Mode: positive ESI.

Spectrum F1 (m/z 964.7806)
277.275   6 | 295.265   7
351.264   7 | 355.345   11
489.484   4 | 493.490   12
505.513   6 | 509.533   8
519.519   7 | 521.462   9
539.490   7 | 547.463   5
599.616   5 | 613.595   31
615.624   4 | 617.616   45
631.550   100 = C37H75O7+ | 635.613   62 = C45H79O+
649.625   39 = C46H81O+ | 782.760   14 = C49H100NO5+
783.686   5 = C51H91O5+ | 799.817   6
801.806   8 = C54H105O3+ | 819.712   5
893.966   18 | 911.871   28
929.940   25 | 947.881   31
Best ion formula, uncertain: C57H106NO10+. RT = 56.4 min

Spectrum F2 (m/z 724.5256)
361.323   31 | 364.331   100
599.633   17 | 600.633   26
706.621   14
The ion is C41H75NO7P+. A better scan would help confirm this. RT = 56.4 min

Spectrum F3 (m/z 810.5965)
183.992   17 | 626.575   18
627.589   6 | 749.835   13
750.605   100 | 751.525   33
Best ion formula, uncertain: C46H85NO8P+. A better scan would help confirm this. RT = 56.4 min

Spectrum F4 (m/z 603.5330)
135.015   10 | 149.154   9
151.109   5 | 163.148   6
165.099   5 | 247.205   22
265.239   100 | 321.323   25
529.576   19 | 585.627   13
Best ion formula, uncertain: C39H71O4+. A better scan would help confirm this. Some main peaks are unassigned, so the spectrum may be mixed. RT = 56.5 min

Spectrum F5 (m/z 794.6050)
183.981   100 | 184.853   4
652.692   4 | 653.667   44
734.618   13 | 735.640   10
Best ion formula, uncertain: C46H85NO7P+. A better scan would help confirm this. RT = 56.7 min

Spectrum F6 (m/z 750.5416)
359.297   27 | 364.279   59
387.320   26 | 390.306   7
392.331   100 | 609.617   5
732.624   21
Best ion formula, uncertain: C43H77NO7P+. A better scan would help confirm this. RT = 56.7 min

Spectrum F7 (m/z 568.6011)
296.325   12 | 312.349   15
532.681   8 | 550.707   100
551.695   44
The ion is C37H78NO2+. A better scan would help confirm this. RT = 57.1 min

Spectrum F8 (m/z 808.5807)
146.982   91 = C2H5NaO4P+ | 184.073   38
467.254   5 = C23H41NaO6P+ | 603.534   50
625.516   100 | 749.508   28 = C41H75NaO8P+ (loss of C3H9N)
Best ion formula, uncertain: C44H84NNaO8P+. Likely class: Glycerophospholipids. (p = 0.77). RT = 57.2 min

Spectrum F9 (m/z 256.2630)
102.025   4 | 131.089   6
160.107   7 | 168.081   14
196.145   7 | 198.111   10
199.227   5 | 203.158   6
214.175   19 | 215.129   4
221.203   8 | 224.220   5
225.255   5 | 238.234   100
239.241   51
Best ion formula, uncertain: C16H34NO+. Some main peaks are unassigned, so the spectrum may be mixed. RT = 57.3 min

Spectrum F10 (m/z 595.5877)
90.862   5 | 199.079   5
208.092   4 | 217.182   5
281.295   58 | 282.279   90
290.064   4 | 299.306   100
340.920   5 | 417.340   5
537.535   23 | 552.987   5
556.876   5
Formula candidates: C36H75N4O2+ (score 0.22, explains 64%). RT = 57.3 min

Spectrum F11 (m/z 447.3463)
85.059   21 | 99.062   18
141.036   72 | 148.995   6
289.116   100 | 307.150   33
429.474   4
Best ion formula, uncertain: C28H47O4+. A better scan would help confirm this. Some main peaks are unassigned, so the spectrum may be mixed. RT = 57.4 min

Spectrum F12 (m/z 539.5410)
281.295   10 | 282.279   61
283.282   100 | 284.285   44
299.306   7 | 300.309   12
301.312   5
The ion is C34H69N2O2+. The selected precursor is its M+2 isotope peak. RT = 57.4 min

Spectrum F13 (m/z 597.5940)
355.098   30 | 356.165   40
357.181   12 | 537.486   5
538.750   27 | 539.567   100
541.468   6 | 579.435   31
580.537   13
Likely siloxane background ion. A better scan would help confirm this. (p = 0.93). RT = 57.5 min

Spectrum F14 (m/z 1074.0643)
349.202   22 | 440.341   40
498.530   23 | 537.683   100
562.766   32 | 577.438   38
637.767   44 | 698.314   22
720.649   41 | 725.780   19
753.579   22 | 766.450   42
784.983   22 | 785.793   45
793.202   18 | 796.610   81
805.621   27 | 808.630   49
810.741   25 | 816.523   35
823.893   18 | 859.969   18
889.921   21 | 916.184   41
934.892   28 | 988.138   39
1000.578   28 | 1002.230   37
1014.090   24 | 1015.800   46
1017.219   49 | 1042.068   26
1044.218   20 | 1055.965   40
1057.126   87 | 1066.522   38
Best ion formula, uncertain: C68H137N4O4+. This ion alone may not settle the call. Some main peaks are unassigned, so the spectrum may be mixed. RT = 57.5 min

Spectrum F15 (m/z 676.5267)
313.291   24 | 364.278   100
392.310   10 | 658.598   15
The ion is C37H75NO7P+. A better scan would help confirm this. RT = 57.6 min

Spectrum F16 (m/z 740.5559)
95.085   6 = C7H11+ | 109.101   4 = C8H13+
121.101   5 = C9H13+ | 135.117   5 = C10H15+
146.982   97 = C2H5NaO4P+ | 279.268   39 = C19H35O+
363.290   16 = C23H39O3+ | 535.508   30 = C35H67O3+
557.491   16 | 681.482   100 = C37H71NaO7P+ (loss of C3H9N)
740.559   16 = precursor
C40H80NNaO7P+; most likely C40H80NO7P as [M+Na]+. No structure assigned. (p = 0.88). RT = 57.6 min

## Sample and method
Source: Homo sapiens
Acquired on: LTQ Orbitrap Velos
Study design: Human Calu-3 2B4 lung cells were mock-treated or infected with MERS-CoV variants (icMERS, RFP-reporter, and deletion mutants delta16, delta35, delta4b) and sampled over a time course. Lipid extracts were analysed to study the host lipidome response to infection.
Sample metadata: time: 18 hours; material: Calu-3 2B4 cells; method: lipidomics, positive mode; treatment: MERS-CoV delta4b mutant infection
Data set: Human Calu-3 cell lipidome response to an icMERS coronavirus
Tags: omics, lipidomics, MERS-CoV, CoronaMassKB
